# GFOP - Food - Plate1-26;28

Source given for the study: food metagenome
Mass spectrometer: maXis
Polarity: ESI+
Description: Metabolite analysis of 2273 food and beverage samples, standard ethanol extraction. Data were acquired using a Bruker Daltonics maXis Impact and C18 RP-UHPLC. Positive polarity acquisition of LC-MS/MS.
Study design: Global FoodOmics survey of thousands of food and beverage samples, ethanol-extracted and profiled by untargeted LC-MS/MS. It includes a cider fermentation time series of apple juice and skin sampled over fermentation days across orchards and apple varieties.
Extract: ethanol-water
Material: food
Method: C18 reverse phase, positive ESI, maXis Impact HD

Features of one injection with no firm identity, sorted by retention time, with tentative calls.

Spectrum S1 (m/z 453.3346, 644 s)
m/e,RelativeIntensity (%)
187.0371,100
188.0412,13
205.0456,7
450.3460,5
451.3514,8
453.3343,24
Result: Best ion formula, uncertain: C28H46NaO3+. Estimated probability 0.58.
Fragment ions: 187.0371 = C9H8NaO3+; 453.3343 = C28H46NaO3+ precursor
Candidates for C28H46O3 [M+Na]+, with the chance of each: 11% Cc1c(O)cc2c(c1C=O)OC(C)(CCCC(C)CCCC(C)CCCC(C)C)CC2; 10% Cc1cc(O)c(C=O)c2c1OC(C)(CCCC(C)CCCC(C)CCCC(C)C)CC2; 6% CC(=O)c1c(O)ccc2c1OC(C)(CCCC(C)CCCC(C)CCCC(C)C)CC2; 4% CC(=O)c1cc2c(cc1O)OC(C)(CCCC(C)CCCC(C)CCCC(C)C)CC2; 69% other

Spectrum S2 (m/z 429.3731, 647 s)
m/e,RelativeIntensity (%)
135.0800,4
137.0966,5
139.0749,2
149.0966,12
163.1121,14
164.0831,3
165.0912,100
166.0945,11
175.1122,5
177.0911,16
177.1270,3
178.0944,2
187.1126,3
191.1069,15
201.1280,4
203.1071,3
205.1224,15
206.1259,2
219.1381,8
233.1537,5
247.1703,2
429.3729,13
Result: Likely formula C29H48O2 ([M+H]+, ion C29H49O2+). Estimated probability 0.74.
Fragment ions: 137.0966 = C9H13O+; 149.0966 = C10H13O+; 163.1121 = C11H15O+; 165.0912 = C10H13O2+; 175.1122 = C12H15O+; 177.0911 = C11H13O2+; 191.1069 = C12H15O2+; 205.1224 = C13H17O2+; 219.1381 = C14H19O2+; 233.1537 = C15H21O2+; 429.3729 = C29H49O2+ precursor
Candidates for C29H48O2 [M+H]+, with the chance of each: 30% C=C(C)CCCC(C)CCCC(C)CCCC1(C)CCc2c(C)c(O)c(C)c(C)c2O1; 3% C=C(C)C(CCC(C)CCCC(C)C)CCC1(C)CCc2c(C)c(O)c(C)c(C)c2O1; 67% other

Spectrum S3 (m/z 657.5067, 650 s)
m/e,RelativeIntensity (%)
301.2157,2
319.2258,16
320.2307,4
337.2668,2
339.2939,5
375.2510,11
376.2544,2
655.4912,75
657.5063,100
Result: Composition C39H70NaO6+; not identified further.

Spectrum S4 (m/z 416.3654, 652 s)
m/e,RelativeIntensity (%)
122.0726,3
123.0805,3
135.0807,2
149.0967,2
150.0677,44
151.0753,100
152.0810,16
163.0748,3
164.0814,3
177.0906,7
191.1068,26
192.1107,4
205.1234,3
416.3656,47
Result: Formula candidates: C24H51NO2P+ (72% of fragment height).

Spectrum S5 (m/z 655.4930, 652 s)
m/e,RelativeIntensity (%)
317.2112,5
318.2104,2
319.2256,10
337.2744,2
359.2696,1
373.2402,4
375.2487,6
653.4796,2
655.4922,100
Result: Likely formula C39H68O6 ([M+Na]+, ion C39H68NaO6+). This scan alone may not settle the call. Estimated probability 0.70.
Fragment ions: 317.2112 = C20H29O3+; 319.2256 = C18H32NaO3+; 337.2744 = C21H37O3+; 655.4922 = C39H68NaO6+ precursor

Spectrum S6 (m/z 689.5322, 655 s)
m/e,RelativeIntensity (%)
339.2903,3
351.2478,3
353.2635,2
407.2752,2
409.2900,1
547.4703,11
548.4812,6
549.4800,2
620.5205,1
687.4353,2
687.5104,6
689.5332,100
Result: Best ion formula, uncertain: C40H74NaO7+.
Fragment ions: 339.2903 = C21H39O3+; 547.4703 = C33H64NaO4+; 548.4812 = C35H64O4+•; 689.5332 = C40H74NaO7+ precursor

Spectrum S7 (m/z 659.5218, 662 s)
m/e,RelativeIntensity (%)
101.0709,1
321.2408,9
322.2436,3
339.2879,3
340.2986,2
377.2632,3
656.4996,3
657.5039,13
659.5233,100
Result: Composition C39H72NaO6+; not identified further. This scan alone may not settle the call.

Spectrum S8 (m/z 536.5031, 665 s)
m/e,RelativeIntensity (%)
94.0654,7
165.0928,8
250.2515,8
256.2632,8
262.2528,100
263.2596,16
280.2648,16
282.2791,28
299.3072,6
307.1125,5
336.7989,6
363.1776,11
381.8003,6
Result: A weak lead: Cer 34:2;O2, C34H65NO3, [M+H]+. Estimated probability 0.52.
Fragment ions: 94.0654 = C6H8N+; 256.2632 = C16H34NO+; 262.2528 = C18H32N+; 280.2648 = C18H34NO+; 282.2791 = C18H36NO+
